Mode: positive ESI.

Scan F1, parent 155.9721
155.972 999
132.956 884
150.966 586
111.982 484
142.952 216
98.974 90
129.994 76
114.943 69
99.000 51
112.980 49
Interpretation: Reads as inorganic or metal-containing ion. Confidence 0.80. Retention 1.4 min.

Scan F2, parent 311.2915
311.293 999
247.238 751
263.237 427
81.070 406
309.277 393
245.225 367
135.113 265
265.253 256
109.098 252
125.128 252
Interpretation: Ion formula probably C20H39O2+. Some main peaks are unassigned, so the spectrum may be mixed. Retention 0.3 min.

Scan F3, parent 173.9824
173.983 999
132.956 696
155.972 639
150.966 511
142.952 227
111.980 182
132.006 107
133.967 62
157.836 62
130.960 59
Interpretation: Reads as inorganic or metal-containing ion. Confidence 0.80. Retention 0.3 min.

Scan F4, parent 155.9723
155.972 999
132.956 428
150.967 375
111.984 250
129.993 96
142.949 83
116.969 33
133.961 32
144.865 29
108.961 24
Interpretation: Reads as inorganic or metal-containing ion. Confidence 0.80. Retention 0.9 min.

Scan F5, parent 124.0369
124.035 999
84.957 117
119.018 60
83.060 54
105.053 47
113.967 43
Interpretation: Reads as inorganic or metal-containing ion. A better scan would help confirm this. Confidence 0.75. Retention 1.6 min.

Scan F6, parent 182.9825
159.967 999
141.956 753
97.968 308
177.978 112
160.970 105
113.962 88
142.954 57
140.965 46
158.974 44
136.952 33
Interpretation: Reads as inorganic or metal-containing ion. Confidence 0.80. Retention 1.5 min.

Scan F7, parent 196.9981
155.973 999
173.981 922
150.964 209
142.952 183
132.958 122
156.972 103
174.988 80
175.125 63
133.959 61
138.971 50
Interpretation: Reads as inorganic or metal-containing ion. Confidence 0.80. Retention 2.0 min.

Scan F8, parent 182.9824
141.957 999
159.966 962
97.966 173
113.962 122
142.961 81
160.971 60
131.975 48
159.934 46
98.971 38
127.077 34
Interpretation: Reads as inorganic or metal-containing ion. Confidence 0.80. Retention 0.4 min.

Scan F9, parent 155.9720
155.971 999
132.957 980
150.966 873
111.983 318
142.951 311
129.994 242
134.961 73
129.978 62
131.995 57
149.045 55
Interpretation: Reads as inorganic or metal-containing ion. Confidence 0.80. Retention 0.3 min.

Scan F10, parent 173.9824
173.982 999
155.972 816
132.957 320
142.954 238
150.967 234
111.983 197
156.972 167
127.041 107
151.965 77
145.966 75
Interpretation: Reads as inorganic or metal-containing ion. A better scan would help confirm this. Confidence 0.67. Retention 0.9 min.

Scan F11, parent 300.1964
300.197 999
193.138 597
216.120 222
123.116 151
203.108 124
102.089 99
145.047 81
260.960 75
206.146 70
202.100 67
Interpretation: Unassigned. Retention 2.6 min.

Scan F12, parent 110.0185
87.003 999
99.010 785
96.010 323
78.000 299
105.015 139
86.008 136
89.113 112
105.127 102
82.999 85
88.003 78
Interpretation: Likely magnesium adduct ion: MgC2H7O2Na+. Confidence 0.81. Retention 2.1 min.

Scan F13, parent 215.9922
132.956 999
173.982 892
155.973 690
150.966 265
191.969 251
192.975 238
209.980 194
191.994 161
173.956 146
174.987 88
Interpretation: Ion formula probably C5H7NNaO5S+. Confidence 0.51. Retention 0.3 min.
Assigned peaks: 132.956: CH2NaO4S+; 150.966: CH4NaO5S+; 155.973: C3H3NNaO3S+; 173.982: C3H5NNaO4S+

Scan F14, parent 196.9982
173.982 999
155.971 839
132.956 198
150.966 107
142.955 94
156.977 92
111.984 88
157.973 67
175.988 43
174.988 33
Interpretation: Reads as inorganic or metal-containing ion. Confidence 0.80. Retention 1.4 min.

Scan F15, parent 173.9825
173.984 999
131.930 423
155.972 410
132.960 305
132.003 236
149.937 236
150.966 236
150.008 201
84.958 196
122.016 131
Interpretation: Reads as inorganic or metal-containing ion. A better scan would help confirm this. Confidence 0.73. Retention 1.9 min.

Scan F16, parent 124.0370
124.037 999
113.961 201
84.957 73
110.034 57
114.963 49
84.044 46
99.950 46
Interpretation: Reads as inorganic or metal-containing ion. A better scan would help confirm this. Confidence 0.72. Retention 2.1 min.

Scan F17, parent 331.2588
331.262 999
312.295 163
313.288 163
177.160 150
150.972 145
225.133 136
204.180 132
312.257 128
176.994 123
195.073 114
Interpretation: Composition C20H36NaO2+; not identified further. Another ion of the same compound would help confirm this. Retention 1.3 min.

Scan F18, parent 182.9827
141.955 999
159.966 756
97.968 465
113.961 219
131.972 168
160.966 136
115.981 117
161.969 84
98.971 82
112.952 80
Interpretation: Reads as inorganic or metal-containing ion. Confidence 0.80. Retention 1.0 min.

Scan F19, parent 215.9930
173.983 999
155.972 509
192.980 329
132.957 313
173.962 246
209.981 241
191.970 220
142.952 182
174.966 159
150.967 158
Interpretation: Reads as inorganic or metal-containing ion. A better scan would help confirm this. Confidence 0.76. Retention 1.5 min.

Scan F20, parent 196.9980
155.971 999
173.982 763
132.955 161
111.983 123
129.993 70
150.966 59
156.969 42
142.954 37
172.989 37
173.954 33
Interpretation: Reads as inorganic or metal-containing ion. Confidence 0.80. Retention 0.3 min.

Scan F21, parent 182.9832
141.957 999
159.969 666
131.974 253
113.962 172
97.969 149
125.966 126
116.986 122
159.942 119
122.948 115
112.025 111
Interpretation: Reads as inorganic or metal-containing ion. Confidence 0.80. Retention 2.6 min.

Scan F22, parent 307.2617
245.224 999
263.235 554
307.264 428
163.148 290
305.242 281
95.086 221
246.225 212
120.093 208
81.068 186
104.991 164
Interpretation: Ion formula probably C20H35O2+. Confidence 0.84. Retention 1.1 min.
Assigned peaks: 81.068: C6H9+; 95.086: C7H11+; 163.148: C12H19+; 245.224: C18H29+; 263.235: C18H31O+; 307.264: C20H35O2+ precursor

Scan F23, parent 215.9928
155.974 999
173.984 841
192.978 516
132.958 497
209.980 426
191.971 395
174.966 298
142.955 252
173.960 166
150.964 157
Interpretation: Reads as inorganic or metal-containing ion. A better scan would help confirm this. Confidence 0.73. Retention 0.9 min.

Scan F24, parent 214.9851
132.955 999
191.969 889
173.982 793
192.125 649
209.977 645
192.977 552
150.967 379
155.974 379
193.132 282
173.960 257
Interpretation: Reads as inorganic or metal-containing ion. A better scan would help confirm this. Confidence 0.72. Retention 1.7 min.

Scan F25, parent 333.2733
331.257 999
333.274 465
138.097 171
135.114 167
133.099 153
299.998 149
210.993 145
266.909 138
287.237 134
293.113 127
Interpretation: Ion formula probably C20H38NaO2+. Another ion of the same compound would help confirm this. Some main peaks are unassigned, so the spectrum may be mixed. Retention 0.8 min.

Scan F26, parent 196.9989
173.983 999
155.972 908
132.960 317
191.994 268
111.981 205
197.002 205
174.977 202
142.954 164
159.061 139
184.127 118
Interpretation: Reads as inorganic or metal-containing ion. Confidence 0.80. Retention 2.5 min.

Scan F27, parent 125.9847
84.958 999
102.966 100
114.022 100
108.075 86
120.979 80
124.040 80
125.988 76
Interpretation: Likely calcium adduct ion: CaC3H4NO2+. Confidence 0.89. Retention 0.7 min.

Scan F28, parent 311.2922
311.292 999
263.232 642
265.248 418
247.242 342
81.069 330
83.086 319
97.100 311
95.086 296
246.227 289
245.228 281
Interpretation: Ion formula probably C20H39O2+. Some main peaks are unassigned, so the spectrum may be mixed. Retention 0.8 min.

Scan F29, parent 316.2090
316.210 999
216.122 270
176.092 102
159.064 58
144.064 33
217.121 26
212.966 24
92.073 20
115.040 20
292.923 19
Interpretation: Ion formula probably C16H30NO5+. A better scan would help confirm this. Confidence 0.74. Retention 2.1 min.
Assigned peaks: 115.040: C5H7O3+; 144.064: C6H10NO3+; 159.064: C7H11O4+; 176.092: C7H14NO4+; 216.122: C10H18NO4+; 217.121: C14H17O2+; 316.210: C16H30NO5+ precursor

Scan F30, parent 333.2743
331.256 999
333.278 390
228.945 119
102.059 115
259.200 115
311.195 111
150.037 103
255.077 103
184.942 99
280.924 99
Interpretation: Composition C20H38NaO2+; not identified further. Another ion of the same compound would help confirm this. Some main peaks are unassigned, so the spectrum may be mixed. Retention 1.4 min.

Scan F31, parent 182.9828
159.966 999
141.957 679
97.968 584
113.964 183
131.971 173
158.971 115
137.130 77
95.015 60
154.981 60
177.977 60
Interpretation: Reads as inorganic or metal-containing ion. Confidence 0.80. Retention 2.0 min.

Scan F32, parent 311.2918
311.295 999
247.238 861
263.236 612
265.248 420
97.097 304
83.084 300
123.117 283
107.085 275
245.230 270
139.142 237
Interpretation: Ion formula probably C20H39O2+. Some main peaks are unassigned, so the spectrum may be mixed. Retention 1.4 min.

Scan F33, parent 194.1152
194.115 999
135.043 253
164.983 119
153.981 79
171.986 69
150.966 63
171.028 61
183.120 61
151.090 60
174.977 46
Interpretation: Losses from the precursor: C3H9N to 135.043. Retention 1.6 min.

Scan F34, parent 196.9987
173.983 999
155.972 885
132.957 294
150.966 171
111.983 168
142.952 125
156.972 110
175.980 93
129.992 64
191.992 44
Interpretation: Reads as inorganic or metal-containing ion. Confidence 0.80. Retention 0.9 min.

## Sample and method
Acquired on: maXis
Run type: blank
Project: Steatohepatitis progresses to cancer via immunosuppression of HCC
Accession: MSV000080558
